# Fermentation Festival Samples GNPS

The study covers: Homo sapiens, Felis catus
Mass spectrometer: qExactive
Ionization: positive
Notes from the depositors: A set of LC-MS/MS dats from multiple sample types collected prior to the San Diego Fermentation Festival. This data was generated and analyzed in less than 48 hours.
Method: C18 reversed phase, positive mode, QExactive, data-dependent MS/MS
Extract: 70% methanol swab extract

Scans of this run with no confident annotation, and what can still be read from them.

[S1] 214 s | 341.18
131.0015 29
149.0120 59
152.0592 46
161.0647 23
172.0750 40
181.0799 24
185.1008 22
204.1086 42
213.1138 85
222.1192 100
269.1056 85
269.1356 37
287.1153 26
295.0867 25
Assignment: No confident match or formula.

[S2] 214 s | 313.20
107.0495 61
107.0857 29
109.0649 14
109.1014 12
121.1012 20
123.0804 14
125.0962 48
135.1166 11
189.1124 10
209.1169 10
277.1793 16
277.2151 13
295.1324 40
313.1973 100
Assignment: Small ions: 135.1166 C10H15+, 125.0962 C8H13O+, 123.0804 C8H11O+, 109.1014 C8H13+, 109.0649 C7H9O+, 107.0857 C8H11+, 107.0495 C7H7O+.

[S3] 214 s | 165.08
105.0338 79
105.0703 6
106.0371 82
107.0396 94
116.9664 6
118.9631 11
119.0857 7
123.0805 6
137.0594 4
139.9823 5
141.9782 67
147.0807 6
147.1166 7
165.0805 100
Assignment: Small ions: 123.0805 C8H11O+, 119.0857 C9H11+, 105.0703 C8H9+.
